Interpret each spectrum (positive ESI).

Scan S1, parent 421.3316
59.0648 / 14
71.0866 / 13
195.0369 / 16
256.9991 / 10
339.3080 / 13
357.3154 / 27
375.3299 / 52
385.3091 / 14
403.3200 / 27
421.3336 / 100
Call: Losses from the precursor: CH2O2 to 375.3299, CH2O2 + H2O to 357.3154. Fragments with one fitting formula: 71.0866 C5H11+. Retention 4.1 min.

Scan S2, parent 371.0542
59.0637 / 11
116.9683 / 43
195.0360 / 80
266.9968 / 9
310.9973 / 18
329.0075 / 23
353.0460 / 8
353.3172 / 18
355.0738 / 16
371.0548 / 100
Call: Reads as metal adduct ion. A better scan would help confirm this. (p = 0.71). Retention 1.3 min.

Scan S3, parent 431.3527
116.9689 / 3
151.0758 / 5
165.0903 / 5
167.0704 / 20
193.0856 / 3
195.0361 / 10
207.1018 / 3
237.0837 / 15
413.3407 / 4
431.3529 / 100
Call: Best ion formula, uncertain: C28H47O3+. (p = 0.62). Retention 5.6 min.
Annotated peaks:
151.0758 = C9H11O2+
165.0903 = C10H13O2+
167.0704 = C9H11O3+
193.0856 = C11H13O3+
207.1018 = C12H15O3+
413.3407 = C28H45O2+ loss of H2O
431.3529 = C28H47O3+ precursor
Possible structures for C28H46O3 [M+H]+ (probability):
CC(=CCC1=C(O)C(C)=C(C)C(=O)C1=O)CCCC(C)CCCC(C)CCCC(C)C, p=0.12
CC1=C(C)C2=C(CCC(C)(CCCC(C)CCCC(C)CCCC(C)C)O2)C(=O)C1=O, p=0.10
Cc1c(O)cc2c(c1C)OC(C)(CCCC(C)CCCC(C)CCCC(C)C)CC2=O, p=0.04
Cc1cc2c(c(C)c1O)C(=O)CC(C)(CCCC(C)CCCC(C)CCCC(C)C)O2, p=0.03
none of these, p=0.71

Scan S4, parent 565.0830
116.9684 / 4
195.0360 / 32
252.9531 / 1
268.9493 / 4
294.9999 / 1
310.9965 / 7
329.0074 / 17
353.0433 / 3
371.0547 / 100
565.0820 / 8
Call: Formula candidates: C27H22N2O8PS+, score 0.10. Retention 8.0 min.

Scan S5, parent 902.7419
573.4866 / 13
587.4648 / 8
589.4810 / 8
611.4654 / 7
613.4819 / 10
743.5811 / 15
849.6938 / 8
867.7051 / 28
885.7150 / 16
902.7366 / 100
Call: Losses from the precursor: NH3 to 885.7150, H2O + NH3 to 867.7051. Retention 8.1 min.

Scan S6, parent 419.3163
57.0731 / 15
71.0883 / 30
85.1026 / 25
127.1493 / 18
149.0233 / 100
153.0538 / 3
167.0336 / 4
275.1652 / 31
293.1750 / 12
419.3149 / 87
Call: [M+H]+ of C26H42O4; probably Diisononyl phthalate, CC(C)CCCCCCOC(=O)c1ccccc1C(=O)OCCCCCCC(C)C or a near isomer. Class: Benzene and substituted derivatives. (p = 0.88). Retention 4.7 min.
Annotated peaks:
127.1493 = C9H19+
149.0233 = C8H5O3+
167.0336 = C8H7O4+
275.1652 = C17H23O3+
293.1750 = C17H25O4+
419.3149 = C26H43O4+ precursor
Possible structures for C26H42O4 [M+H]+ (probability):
Diisononyl phthalate, CC(C)CCCCCCOC(=O)c1ccccc1C(=O)OCCCCCCC(C)C, p=0.42
Bis(3,5,5-trimethylhexyl) phthalate, CC(CCOC(=O)c1ccccc1C(=O)OCCC(C)CC(C)(C)C)CC(C)(C)C, p=0.08
none of these, p=0.50

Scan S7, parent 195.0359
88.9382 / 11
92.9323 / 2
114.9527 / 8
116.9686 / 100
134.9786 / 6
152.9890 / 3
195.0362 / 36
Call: Reads as inorganic or metal-containing ion. (p = 0.80). Retention 1.1 min.

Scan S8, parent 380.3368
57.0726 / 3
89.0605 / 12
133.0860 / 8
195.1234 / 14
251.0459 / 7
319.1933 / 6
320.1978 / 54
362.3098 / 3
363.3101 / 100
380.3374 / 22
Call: [M+NH4]+ of C20H42O5; probably 3,6,9,12-Tetraoxatetracosan-1-ol, CCCCCCCCCCCCOCCOCCOCCOCCO or a near isomer. Class: Organooxygen compounds. (p = 0.75). Retention 1.8 min.
Annotated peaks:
195.1234 = C8H19O5+
363.3101 = C20H43O5+ loss of NH3
380.3374 = C20H46NO5+ precursor
Possible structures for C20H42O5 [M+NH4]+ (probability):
3,6,9,12-Tetraoxatetracosan-1-ol, CCCCCCCCCCCCOCCOCCOCCOCCO, p=0.75
2-[2-[2-[2-(3-methylundecoxy)ethoxy]ethoxy]ethoxy]ethanol, CCCCCCCCC(C)CCOCCOCCOCCOCCO, p=0.04
none of these, p=0.21

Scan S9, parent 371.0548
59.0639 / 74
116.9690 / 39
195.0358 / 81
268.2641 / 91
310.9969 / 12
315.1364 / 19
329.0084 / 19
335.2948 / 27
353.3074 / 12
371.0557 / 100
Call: Losses from the precursor: C3H6 to 329.0084. Retention 1.0 min.

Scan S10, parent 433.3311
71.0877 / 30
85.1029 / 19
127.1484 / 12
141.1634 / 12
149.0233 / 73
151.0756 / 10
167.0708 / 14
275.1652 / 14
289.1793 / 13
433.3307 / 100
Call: Likely formula C27H44O4 ([M+H]+, ion C27H45O4+). Class: Benzene and substituted derivatives. (p = 0.97). Retention 5.1 min.
Annotated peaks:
127.1484 = C9H19+
141.1634 = C10H21+
149.0233 = C8H5O3+
151.0756 = C9H11O2+
167.0708 = C9H11O3+
275.1652 = C17H23O3+
289.1793 = C18H25O3+
433.3307 = C27H45O4+ precursor
Possible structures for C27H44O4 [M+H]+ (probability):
2-O-decyl 1-O-nonyl benzene-1,2-dicarboxylate, CCCCCCCCCCOC(=O)c1ccccc1C(=O)OCCCCCCCCC, p=0.30
CC(C)CCCCCCCOC(=O)c1ccccc1C(=O)OCCCCCCC(C)C, p=0.03
CC(CCCOC(=O)c1ccccc1C(=O)OCCC(C)CC(C)(C)C)CC(C)(C)C (in silico), p=0.03
none of these, p=0.64

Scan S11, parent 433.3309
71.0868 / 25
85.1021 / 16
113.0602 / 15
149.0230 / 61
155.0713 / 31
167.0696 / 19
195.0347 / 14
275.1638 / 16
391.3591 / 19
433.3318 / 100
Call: Likely formula C27H44O4 ([M+H]+, ion C27H45O4+). Class: Benzene and substituted derivatives. (p = 0.80). Retention 4.6 min.
Annotated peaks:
85.1021 = C6H13+
113.0602 = C6H9O2+
149.0230 = C8H5O3+
155.0713 = C8H11O3+
167.0696 = C9H11O3+
275.1638 = C17H23O3+
433.3318 = C27H45O4+ precursor
Possible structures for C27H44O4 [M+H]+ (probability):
2-O-decyl 1-O-nonyl benzene-1,2-dicarboxylate, CCCCCCCCCCOC(=O)c1ccccc1C(=O)OCCCCCCCCC, p=0.07
CC(CCCOC(=O)c1ccccc1C(=O)OCCC(C)CC(C)(C)C)CC(C)(C)C (in silico), p=0.05
4-O-decyl 1-O-nonyl benzene-1,4-dicarboxylate, CCCCCCCCCCOC(=O)c1ccc(C(=O)OCCCCCCCCC)cc1, p=0.04
none of these, p=0.84

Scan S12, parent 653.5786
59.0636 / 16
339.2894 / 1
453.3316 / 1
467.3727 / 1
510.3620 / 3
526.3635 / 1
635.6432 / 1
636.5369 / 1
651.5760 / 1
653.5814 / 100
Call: Best ion formula, uncertain: C39H77N2O5+. Another ion of the same compound would help confirm this. Retention 7.7 min.

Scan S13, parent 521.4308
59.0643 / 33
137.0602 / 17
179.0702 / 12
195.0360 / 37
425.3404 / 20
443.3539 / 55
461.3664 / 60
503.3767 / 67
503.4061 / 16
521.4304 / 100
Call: Unknown. Retention 3.3 min.

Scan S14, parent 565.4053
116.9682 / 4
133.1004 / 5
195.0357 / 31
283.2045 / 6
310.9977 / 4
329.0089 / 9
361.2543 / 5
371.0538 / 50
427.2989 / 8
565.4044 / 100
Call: Best ion formula, uncertain: C40H53O2+. Retention 4.1 min.

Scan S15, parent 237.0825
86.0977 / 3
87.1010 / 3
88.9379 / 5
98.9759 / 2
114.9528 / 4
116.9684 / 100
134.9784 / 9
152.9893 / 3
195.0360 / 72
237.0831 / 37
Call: Reads as calcium adduct ion (CaC8H21O3S+). (p = 0.93). Retention 1.1 min.

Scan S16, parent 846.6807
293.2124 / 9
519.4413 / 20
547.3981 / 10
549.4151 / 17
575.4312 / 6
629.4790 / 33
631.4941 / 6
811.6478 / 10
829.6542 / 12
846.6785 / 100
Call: Best ion formula, uncertain: C51H92NO8+. Retention 7.9 min.
Annotated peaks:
293.2124 = C18H29O3+
519.4413 = C33H59O4+
547.3981 = C33H55O6+
549.4151 = C33H57O6+
575.4312 = C35H59O6+
629.4790 = C39H65O6+
631.4941 = C39H67O6+
811.6478 = C51H87O7+ loss of H2O + NH3
829.6542 = C51H89O8+ loss of NH3
846.6785 = C51H92NO8+ precursor

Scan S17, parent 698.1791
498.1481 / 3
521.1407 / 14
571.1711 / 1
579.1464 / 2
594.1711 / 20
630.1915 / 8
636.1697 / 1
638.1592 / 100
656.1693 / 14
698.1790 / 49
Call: Losses from the precursor: C2H2O to 656.1693, C2H4O2 to 638.1592. Retention 1.3 min.

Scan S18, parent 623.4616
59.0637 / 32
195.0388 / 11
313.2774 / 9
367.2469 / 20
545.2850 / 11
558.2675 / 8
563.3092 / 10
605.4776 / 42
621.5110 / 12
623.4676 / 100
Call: No annotation. Retention 5.2 min.

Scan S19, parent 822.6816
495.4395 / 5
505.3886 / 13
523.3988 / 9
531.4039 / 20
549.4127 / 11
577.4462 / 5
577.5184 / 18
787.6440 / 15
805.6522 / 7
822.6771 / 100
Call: The ion is C49H92NO8+. A better scan would help confirm this. (p = 0.91). Retention 7.9 min.
Annotated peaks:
495.4395 = C31H59O4+
505.3886 = C31H53O5+
523.3988 = C31H55O6+
549.4127 = C33H57O6+
577.4462 = C35H61O6+
577.5184 = C37H69O4+
787.6440 = C49H87O7+ loss of H2O + NH3
805.6522 = C49H89O8+ loss of NH3
822.6771 = C49H92NO8+ precursor

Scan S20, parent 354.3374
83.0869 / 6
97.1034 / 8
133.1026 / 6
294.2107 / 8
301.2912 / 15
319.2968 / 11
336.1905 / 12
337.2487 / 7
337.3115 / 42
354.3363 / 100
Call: Best ion formula, uncertain: C22H44NO2+. Retention 2.4 min.

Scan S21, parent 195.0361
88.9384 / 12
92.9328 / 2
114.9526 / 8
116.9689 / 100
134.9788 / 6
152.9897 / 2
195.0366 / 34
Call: Reads as inorganic or metal-containing ion. (p = 0.80). Retention 1.2 min.

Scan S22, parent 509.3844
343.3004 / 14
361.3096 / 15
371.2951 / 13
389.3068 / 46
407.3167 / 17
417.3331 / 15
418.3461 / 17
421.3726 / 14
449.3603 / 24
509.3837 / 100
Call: Unknown. Retention 4.8 min.

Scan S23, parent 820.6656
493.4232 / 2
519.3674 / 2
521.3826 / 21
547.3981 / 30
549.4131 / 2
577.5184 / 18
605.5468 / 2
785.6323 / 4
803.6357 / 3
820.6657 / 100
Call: Best ion formula, uncertain: C49H90NO8+. Retention 8.1 min.
Annotated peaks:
493.4232 = C31H57O4+
519.3674 = C31H51O6+
521.3826 = C31H53O6+
547.3981 = C33H55O6+
549.4131 = C33H57O6+
577.5184 = C37H69O4+
785.6323 = C49H85O7+ loss of H2O + NH3
803.6357 = C49H87O8+ loss of NH3
820.6657 = C49H90NO8+ precursor

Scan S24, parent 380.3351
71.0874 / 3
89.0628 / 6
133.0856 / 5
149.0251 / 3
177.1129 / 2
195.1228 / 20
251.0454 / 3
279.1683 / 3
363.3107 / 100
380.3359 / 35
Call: [M+NH4]+ of C20H42O5; probably 3,6,9,12-Tetraoxatetracosan-1-ol, CCCCCCCCCCCCOCCOCCOCCOCCO or a near isomer. Class: Organooxygen compounds. (p = 0.74). Retention 1.4 min.
Annotated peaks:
195.1228 = C8H19O5+
363.3107 = C20H43O5+ loss of NH3
380.3359 = C20H46NO5+ precursor
Possible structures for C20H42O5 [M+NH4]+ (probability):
3,6,9,12-Tetraoxatetracosan-1-ol, CCCCCCCCCCCCOCCOCCOCCOCCO, p=0.74
2-[2-[2-[2-(9-methylundecoxy)ethoxy]ethoxy]ethoxy]ethanol, CCC(C)CCCCCCCCOCCOCCOCCOCCO, p=0.03
2-[2-[2-[2-(10-methylundecoxy)ethoxy]ethoxy]ethoxy]ethanol, CC(C)CCCCCCCCCOCCOCCOCCOCCO, p=0.03
none of these, p=0.20

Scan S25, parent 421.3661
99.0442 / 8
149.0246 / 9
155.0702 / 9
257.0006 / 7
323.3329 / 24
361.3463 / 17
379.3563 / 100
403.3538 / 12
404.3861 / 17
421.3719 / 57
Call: Formula candidates: C27H49O3+, score 0.91. Top candidate: [M+H]+ of C27H48O3. If C27H49O3+: peaks explained: 379.3563 C25H47O2+, 361.3463 C25H45O+, 323.3329 C22H43O+, 155.0702 C8H11O3+, 99.0442 C5H7O2+. Losses from the precursor: C2H2O to 379.3563, C2H4O2 to 361.3463. Retention 4.6 min.

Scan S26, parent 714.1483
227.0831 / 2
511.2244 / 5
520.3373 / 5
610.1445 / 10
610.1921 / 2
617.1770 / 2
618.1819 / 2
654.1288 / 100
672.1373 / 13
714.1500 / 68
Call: Losses from the precursor: C2H2O to 672.1373, C2H4O2 to 654.1288. Retention 1.2 min.

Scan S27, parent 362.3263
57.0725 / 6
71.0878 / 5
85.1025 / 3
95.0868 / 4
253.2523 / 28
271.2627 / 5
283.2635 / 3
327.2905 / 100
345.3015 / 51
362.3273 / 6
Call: Probably MG 17:0, C20H40O4, as [M+NH4]+. (p = 0.83). Retention 3.0 min.
Annotated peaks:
253.2523 = C17H33O+
271.2627 = C17H35O2+ loss of C3H9NO2
327.2905 = C20H39O3+ loss of H2O + NH3
345.3015 = C20H41O4+ loss of NH3
362.3273 = C20H44NO4+ precursor

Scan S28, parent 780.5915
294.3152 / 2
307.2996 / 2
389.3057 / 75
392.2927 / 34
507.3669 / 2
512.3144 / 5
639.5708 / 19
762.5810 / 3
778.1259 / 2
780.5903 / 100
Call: Tentatively the lipid PE O-40:5 (C45H82NO7P, [M+H]+). (p = 0.52). Retention 7.6 min.
Annotated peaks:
389.3057 = C25H41O3+
512.3144 = C27H47NO6P+
639.5708 = C43H75O3+
780.5903 = C45H83NO7P+ precursor

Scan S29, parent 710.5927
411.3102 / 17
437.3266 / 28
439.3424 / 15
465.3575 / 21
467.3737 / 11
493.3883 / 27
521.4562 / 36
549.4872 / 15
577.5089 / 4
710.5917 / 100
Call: Best ion formula, uncertain: C42H80NO7+. Retention 7.4 min.
Annotated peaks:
411.3102 = C24H43O5+
437.3266 = C26H45O5+
439.3424 = C26H47O5+
465.3575 = C28H49O5+
467.3737 = C28H51O5+
493.3883 = C30H53O5+
521.4562 = C33H61O4+
549.4872 = C35H65O4+
577.5089 = C36H67NO4+•
710.5917 = C42H80NO7+ precursor

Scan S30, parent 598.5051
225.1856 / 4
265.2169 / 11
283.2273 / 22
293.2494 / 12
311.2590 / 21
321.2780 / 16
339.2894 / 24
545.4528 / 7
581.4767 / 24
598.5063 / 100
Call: Unassigned. Retention 5.0 min.

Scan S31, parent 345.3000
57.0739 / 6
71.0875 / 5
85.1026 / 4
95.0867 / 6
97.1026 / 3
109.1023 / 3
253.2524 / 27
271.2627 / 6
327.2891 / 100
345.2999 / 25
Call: Tentatively the lipid MG 17:0 (C20H40O4, [M+H]+). (p = 0.62). Retention 3.2 min.
Annotated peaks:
95.0867 = C7H11+
253.2524 = C17H33O+ loss of C3H8O3
271.2627 = C17H35O2+ loss of C3H6O2
327.2891 = C20H39O3+ loss of H2O
345.2999 = C20H41O4+ precursor

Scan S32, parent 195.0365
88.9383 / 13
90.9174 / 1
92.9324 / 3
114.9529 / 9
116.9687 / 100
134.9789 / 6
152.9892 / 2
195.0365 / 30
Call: Reads as inorganic or metal-containing ion. (p = 0.80). Retention 4.4 min.

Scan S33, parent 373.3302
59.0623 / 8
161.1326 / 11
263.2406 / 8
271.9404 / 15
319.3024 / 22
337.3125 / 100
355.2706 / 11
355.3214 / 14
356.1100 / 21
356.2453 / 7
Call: Likely formula C22H44O4 ([M+H]+, ion C22H45O4+). (p = 0.81). Retention 1.1 min.
Annotated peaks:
161.1326 = C12H17+
337.3125 = C22H41O2+ loss of 2 H2O
355.3214 = C22H43O3+ loss of H2O
Possible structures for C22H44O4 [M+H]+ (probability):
13,14-dihydroxy-docosanoic acid, CCCCCCCCC(O)C(O)CCCCCCCCCCCC(=O)O, p=0.15
12,15-dihydroxydocosanoic acid, CCCCCCCC(O)CCC(O)CCCCCCCCCCC(=O)O, p=0.07
11,14-dihydroxydocosanoic acid, CCCCCCCCC(O)CCC(O)CCCCCCCCCC(=O)O, p=0.04
none of these, p=0.74

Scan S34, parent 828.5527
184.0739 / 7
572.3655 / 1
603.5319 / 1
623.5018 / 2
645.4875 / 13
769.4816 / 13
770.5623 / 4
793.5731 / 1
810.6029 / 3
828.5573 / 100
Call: Likely formula C46H80NO8P ([M+Na]+, ion C46H80NNaO8P+). Class: Glycerophospholipids. (p = 0.88). Retention 5.8 min.
Annotated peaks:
572.3655 = C28H56NNaO7P+
769.4816 = C43H71NaO8P+ loss of C3H9N
828.5573 = C46H80NNaO8P+ precursor

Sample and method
Species: Homo sapiens
Study design: Lipidomics of subcutaneous white adipose tissue biopsies from patients carrying different hormone-sensitive lipase (HSL) variants. The design compares wild type, heterozygous and knockout HSL carriers.
Method: QTOF positive mode
Material: white subcutaneous adipose tissue
Title: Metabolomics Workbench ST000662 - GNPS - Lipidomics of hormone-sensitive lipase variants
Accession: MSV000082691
